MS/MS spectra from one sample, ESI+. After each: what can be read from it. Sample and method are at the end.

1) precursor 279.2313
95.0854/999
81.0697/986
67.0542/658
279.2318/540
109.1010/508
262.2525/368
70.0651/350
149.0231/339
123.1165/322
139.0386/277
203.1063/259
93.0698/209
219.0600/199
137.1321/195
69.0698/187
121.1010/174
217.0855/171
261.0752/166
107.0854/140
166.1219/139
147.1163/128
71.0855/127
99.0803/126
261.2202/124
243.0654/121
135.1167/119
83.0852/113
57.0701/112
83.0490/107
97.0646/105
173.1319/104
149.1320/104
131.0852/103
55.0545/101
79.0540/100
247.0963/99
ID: Losses from the precursor: H2O to 261.2202. Small ions: 149.1320 C11H17+, 147.1163 C11H15+, 137.1321 C10H17+, 135.1167 C10H15+, 123.1165 C9H15+, 121.1010 C9H13+, 109.1010 C8H13+, 107.0854 C8H11+, 99.0803 C6H11O+, 97.0646 C6H9O+, 95.0854 C7H11+, 93.0698 C7H9+, 83.0852 C6H11+, 83.0490 C5H7O+, 81.0697 C6H9+, 79.0540 C6H7+, 71.0855 C5H11+, 70.0651 C4H8N+, 69.0698 C5H9+, 67.0542 C5H7+, 57.0701 C4H9+, 55.0545 C4H7+. Observed at 5.2 min.

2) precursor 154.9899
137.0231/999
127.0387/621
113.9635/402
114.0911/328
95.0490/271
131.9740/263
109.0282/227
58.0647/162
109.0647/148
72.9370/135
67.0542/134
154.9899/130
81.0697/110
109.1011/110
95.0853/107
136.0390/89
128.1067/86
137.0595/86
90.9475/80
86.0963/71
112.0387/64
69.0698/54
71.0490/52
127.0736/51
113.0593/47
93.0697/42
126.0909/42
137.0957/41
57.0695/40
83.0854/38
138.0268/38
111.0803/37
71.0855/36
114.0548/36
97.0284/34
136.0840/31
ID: Probably not a sample metabolite as such: iron adduct ion, FeC4H7N2O+. This scan alone may not settle the call. Confidence 0.91. Observed at 5.2 min.

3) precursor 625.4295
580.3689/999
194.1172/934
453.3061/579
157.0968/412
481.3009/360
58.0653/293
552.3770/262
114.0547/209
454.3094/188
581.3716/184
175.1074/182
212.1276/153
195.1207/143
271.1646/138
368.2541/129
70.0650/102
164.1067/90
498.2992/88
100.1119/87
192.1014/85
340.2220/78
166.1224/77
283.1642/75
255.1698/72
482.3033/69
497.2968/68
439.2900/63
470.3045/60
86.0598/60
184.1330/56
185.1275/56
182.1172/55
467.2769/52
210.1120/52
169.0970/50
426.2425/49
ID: C31H57N6O7+; most likely C31H53N5O7 as [M+NH4]+. No structure assigned. Confidence 0.77. Observed at 5.2 min.
Structure candidates for C31H53N5O7 [M+NH4]+, most likely first: CCC(C)C1NC(=O)C2CCCN2C(=O)C(C(C)CC)OC(=O)CCNC(=O)C(C)N(C)C(=O)C(C(C)CC)N(C)C1=O, p=0.19; not listed, p=0.81
Peak assignments: 580.3689 C29H50N5O7+ (C2H7N lost); 497.2968 C24H41N4O7+; 481.3009 C24H41N4O6+; 453.3061 C23H41N4O5+; 439.2900 C22H39N4O5+; 368.2541 C19H34N3O4+; 340.2220 C17H30N3O4+; 283.1642 C14H23N2O4+; 271.1646 C13H23N2O4+; 255.1698 C13H23N2O3+; 212.1276 C11H18NO3+; 210.1120 C11H16NO3+; 194.1172 C11H16NO2+; 192.1014 C11H14NO2+; 185.1275 C9H17N2O2+; 184.1330 C10H18NO2+; 182.1172 C10H16NO2+; 175.1074 C7H15N2O3+; 169.0970 C8H13N2O2+; 166.1224 C10H16NO+; 164.1067 C10H14NO+; 157.0968 C7H13N2O2+; 114.0547 C5H8NO2+; 100.1119 C6H14N+; 86.0598 C4H8NO+; 70.0650 C4H8N+; 58.0653 C3H8N+

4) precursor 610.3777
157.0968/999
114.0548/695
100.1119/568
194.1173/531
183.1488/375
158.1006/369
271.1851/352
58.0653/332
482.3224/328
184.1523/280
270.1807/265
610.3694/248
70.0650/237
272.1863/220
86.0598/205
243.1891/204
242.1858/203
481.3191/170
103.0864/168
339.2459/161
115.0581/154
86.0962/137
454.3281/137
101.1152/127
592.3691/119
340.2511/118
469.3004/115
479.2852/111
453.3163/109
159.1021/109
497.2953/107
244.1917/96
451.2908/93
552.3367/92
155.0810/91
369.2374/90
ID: [M+H]+ of C30H51N5O8; probably Destruxin C, CCC(C)C1NC(=O)C2CCCN2C(=O)C(CC(C)CO)OC(=O)CCNC(=O)C(C)N(C)C(=O)C(C(C)C)N(C)C1=O or a near isomer. Class: Peptidomimetics. Confidence 0.78. Observed at 5.2 min.
Peak assignments: 592.3691 C30H50N5O7+ (H2O lost); 552.3367 C27H46N5O7+ (C3H6O lost); 497.2953 C24H41N4O7+; 482.3224 C25H44N3O6+; 479.2852 C24H39N4O6+; 469.3004 C23H41N4O6+; 453.3163 C21H45N2O8+; 451.2908 C23H39N4O5+; 369.2374 C19H33N2O5+; 340.2511 C22H32N2O+•; 272.1863 C15H22N5+; 270.1807 C13H24N3O3+; 242.1858 C12H24N3O2+; 194.1173 C11H16NO2+; 183.1488 C10H19N2O+; 157.0968 C7H13N2O2+; 155.0810 C7H11N2O2+; 114.0548 C5H8NO2+; 103.0864 C4H11N2O+; 100.1119 C6H14N+; 86.0962 C5H12N+; 86.0598 C4H8NO+; 70.0650 C4H8N+; 58.0653 C3H8N+

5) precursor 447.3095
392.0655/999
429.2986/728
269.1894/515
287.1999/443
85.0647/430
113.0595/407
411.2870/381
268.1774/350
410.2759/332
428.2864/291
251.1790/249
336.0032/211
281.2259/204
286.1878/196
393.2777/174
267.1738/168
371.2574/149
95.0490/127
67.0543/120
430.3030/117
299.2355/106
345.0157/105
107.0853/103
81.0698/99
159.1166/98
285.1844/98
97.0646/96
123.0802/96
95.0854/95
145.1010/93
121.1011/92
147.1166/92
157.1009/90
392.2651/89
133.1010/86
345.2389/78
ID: The ion is C27H43O5+. Class: Steroids and steroid derivatives. Confidence 1.00. Observed at 5.1 min.
Peak assignments: 429.2986 C27H41O4+ (H2O lost); 411.2870 C27H39O3+ (2 H2O lost); 393.2777 C27H37O2+ (3 H2O lost); 371.2574 C24H35O3+ (C3H8O2 lost); 299.2355 C21H31O+; 287.1999 C19H27O2+; 285.1844 C19H25O2+; 281.2259 C21H29+; 269.1894 C19H25O+; 159.1166 C12H15+; 157.1009 C12H13+; 147.1166 C11H15+; 145.1010 C11H13+; 133.1010 C10H13+; 123.0802 C8H11O+; 121.1011 C9H13+; 113.0595 C6H9O2+; 107.0853 C8H11+; 97.0646 C6H9O+; 95.0854 C7H11+; 95.0490 C6H7O+; 85.0647 C5H9O+; 81.0698 C6H9+; 67.0543 C5H7+

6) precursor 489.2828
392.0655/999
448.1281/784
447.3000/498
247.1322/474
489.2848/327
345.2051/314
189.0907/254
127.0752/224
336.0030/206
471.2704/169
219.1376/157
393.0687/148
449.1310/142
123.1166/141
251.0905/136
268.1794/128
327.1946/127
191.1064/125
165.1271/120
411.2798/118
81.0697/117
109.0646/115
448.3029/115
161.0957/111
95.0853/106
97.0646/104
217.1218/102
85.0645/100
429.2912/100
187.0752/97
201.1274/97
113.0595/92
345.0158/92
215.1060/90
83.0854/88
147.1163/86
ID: The ion is C28H41O7+. This scan alone may not settle the call. Observed at 5.2 min.

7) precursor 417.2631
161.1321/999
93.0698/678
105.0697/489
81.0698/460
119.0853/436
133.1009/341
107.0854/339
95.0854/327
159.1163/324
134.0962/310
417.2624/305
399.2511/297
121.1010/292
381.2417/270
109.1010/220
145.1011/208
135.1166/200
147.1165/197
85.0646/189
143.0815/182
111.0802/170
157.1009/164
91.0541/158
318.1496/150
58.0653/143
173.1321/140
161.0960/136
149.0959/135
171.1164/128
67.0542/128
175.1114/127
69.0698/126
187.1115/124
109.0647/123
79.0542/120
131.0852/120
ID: C25H37O5+; most likely C25H36O5 as [M+H]+. No structure assigned. Confidence 0.76. Observed at 5.2 min.
Peak assignments: 417.2624 C25H37O5+ (precursor); 399.2511 C25H35O4+ (H2O lost); 381.2417 C25H33O3+ (2 H2O lost); 187.1115 C13H15O+; 175.1114 C12H15O+; 173.1321 C13H17+; 171.1164 C13H15+; 161.1321 C12H17+; 161.0960 C11H13O+; 159.1163 C12H15+; 157.1009 C12H13+; 149.0959 C10H13O+; 147.1165 C11H15+; 145.1011 C11H13+; 135.1166 C10H15+; 133.1009 C10H13+; 131.0852 C10H11+; 121.1010 C9H13+; 119.0853 C9H11+; 111.0802 C7H11O+; 109.1010 C8H13+; 109.0647 C7H9O+; 107.0854 C8H11+; 105.0697 C8H9+; 95.0854 C7H11+; 93.0698 C7H9+; 91.0541 C7H7+; 85.0646 C5H9O+; 81.0698 C6H9+; 79.0542 C6H7+; 69.0698 C5H9+; 67.0542 C5H7+

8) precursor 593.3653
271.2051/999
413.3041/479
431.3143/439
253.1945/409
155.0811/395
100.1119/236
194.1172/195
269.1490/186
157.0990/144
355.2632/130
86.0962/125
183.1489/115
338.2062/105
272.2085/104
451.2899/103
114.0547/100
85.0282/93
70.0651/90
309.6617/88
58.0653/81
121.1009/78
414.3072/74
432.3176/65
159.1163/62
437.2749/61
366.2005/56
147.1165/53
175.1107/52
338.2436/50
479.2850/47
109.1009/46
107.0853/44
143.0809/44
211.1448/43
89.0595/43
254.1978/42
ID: Losses from the precursor: C6H10O5 to 431.3143, C6H12O6 to 413.3041. Small ions: 159.1163 C12H15+, 155.0811 C7H11N2O2+, 147.1165 C11H15+, 121.1009 C9H13+, 114.0547 C5H8NO2+, 100.1119 C6H14N+, 86.0962 C5H12N+, 85.0282 C4H5O2+, 70.0651 C4H8N+, 58.0653 C3H8N+. Ranked ion formulas (unconfirmed): C29H49N6O7+, score 0.27. Observed at 5.2 min.

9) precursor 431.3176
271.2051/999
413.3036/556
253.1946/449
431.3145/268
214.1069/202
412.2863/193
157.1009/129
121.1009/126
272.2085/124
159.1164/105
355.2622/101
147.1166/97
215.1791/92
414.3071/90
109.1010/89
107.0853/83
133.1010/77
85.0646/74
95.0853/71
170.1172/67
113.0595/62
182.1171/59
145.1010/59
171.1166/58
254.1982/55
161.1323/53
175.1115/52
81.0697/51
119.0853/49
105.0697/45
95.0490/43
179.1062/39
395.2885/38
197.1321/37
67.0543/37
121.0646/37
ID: Small ions: 171.1166 C13H15+, 170.1172 C9H16NO2+, 161.1323 C12H17+, 159.1164 C12H15+, 157.1009 C12H13+, 147.1166 C11H15+, 145.1010 C11H13+, 133.1010 C10H13+, 121.1009 C9H13+, 113.0595 C6H9O2+, 109.1010 C8H13+, 107.0853 C8H11+, 95.0853 C7H11+, 85.0646 C5H9O+, 81.0697 C6H9+. Observed at 5.2 min.

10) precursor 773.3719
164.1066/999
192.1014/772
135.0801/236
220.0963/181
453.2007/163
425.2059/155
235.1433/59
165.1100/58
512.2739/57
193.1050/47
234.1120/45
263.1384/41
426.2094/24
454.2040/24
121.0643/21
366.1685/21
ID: Small ions: 164.1066 C10H14NO+, 135.0801 C9H11O+. Observed at 5.3 min.

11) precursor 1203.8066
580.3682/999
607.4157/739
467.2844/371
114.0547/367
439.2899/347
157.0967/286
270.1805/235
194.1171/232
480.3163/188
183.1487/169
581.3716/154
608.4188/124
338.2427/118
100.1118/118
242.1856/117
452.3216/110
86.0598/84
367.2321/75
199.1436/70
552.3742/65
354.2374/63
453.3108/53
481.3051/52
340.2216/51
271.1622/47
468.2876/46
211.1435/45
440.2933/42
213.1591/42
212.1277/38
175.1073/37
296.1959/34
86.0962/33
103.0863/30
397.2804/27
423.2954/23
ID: Small ions: 157.0967 C7H13N2O2+, 114.0547 C5H8NO2+, 100.1118 C6H14N+, 86.0598 C4H8NO+. Observed at 5.3 min.

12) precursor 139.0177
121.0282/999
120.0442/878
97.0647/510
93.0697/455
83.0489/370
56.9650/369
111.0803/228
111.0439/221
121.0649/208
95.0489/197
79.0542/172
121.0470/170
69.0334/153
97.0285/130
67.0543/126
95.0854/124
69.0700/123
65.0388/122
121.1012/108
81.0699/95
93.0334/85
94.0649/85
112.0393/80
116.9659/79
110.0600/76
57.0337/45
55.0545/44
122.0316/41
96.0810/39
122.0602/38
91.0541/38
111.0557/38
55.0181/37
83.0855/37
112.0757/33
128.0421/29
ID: Probably not a sample metabolite as such: calcium adduct ion, CaC4H7N2O+. This scan alone may not settle the call. Confidence 0.77. Observed at 5.2 min.

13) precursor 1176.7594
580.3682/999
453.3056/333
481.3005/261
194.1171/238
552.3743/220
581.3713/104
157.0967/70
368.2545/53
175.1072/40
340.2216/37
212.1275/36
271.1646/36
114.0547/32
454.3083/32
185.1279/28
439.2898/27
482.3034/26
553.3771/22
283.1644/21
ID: The ion is C58H102N11O14+. This ion alone may not settle the call. Much of the strong signal is not assigned to this ion. Observed at 5.2 min.

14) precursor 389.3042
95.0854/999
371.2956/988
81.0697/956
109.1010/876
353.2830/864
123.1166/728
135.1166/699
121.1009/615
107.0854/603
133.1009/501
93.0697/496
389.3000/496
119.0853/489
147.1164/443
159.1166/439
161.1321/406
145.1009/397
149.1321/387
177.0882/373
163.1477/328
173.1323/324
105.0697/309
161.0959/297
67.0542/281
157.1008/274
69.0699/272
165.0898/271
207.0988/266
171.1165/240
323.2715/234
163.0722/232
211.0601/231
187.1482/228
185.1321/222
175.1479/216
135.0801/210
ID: C25H41O3+; most likely C25H40O3 as [M+H]+. No structure assigned. Confidence 0.75. Observed at 5.3 min.
Peak assignments: 389.3000 C25H41O3+ (precursor); 353.2830 C25H37O+ (2 H2O lost); 323.2715 C24H35+ (CH6O3 lost); 187.1482 C14H19+; 185.1321 C14H17+; 175.1479 C13H19+; 173.1323 C13H17+; 171.1165 C13H15+; 165.0898 C10H13O2+; 163.1477 C12H19+; 161.1321 C12H17+; 161.0959 C11H13O+; 159.1166 C12H15+; 157.1008 C12H13+; 149.1321 C11H17+; 147.1164 C11H15+; 145.1009 C11H13+; 135.1166 C10H15+; 135.0801 C9H11O+; 133.1009 C10H13+; 123.1166 C9H15+; 121.1009 C9H13+; 119.0853 C9H11+; 109.1010 C8H13+; 107.0854 C8H11+; 105.0697 C8H9+; 95.0854 C7H11+; 93.0697 C7H9+; 81.0697 C6H9+; 69.0699 C5H9+; 67.0542 C5H7+

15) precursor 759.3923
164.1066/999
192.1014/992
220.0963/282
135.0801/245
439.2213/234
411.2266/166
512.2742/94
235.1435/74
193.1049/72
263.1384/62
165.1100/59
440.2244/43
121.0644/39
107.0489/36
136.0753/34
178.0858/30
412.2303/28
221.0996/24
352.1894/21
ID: The ion is C39H60NaO13+. This ion alone may not settle the call. Much of the strong signal is not assigned to this ion. Observed at 5.2 min.

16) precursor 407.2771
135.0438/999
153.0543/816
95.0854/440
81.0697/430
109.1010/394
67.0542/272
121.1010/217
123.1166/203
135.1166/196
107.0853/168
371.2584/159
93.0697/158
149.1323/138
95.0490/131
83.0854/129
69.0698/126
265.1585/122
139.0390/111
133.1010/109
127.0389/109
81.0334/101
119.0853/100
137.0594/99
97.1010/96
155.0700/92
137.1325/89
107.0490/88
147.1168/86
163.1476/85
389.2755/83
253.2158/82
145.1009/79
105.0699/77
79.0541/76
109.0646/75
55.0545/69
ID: C24H39O5+; most likely C24H38O5 as [M+H]+. No structure assigned. This scan alone may not settle the call. Confidence 0.71. Observed at 5.1 min.
Peak assignments: 371.2584 C24H35O3+ (2 H2O lost); 253.2158 C16H29O2+; 163.1476 C12H19+; 155.0700 C8H11O3+; 153.0543 C8H9O3+; 149.1323 C11H17+; 147.1168 C11H15+; 145.1009 C11H13+; 139.0390 C7H7O3+; 137.1325 C10H17+; 137.0594 C8H9O2+; 135.1166 C10H15+; 135.0438 C8H7O2+; 133.1010 C10H13+; 127.0389 C6H7O3+; 123.1166 C9H15+; 121.1010 C9H13+; 119.0853 C9H11+; 109.1010 C8H13+; 109.0646 C7H9O+; 107.0853 C8H11+; 107.0490 C7H7O+; 105.0699 C8H9+; 97.1010 C7H13+; 95.0854 C7H11+; 95.0490 C6H7O+; 93.0697 C7H9+; 83.0854 C6H11+; 81.0697 C6H9+; 81.0334 C5H5O+; 79.0541 C6H7+; 69.0698 C5H9+; 67.0542 C5H7+; 55.0545 C4H7+

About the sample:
Organism or sample type: Alternaria
Acquired on: Q Exactive
Method: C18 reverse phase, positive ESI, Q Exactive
Material: fungal culture extract
Extract: ethyl acetate
Time: 3 weeks
Project: Chemical and Genetic Fungal Diversity
Repository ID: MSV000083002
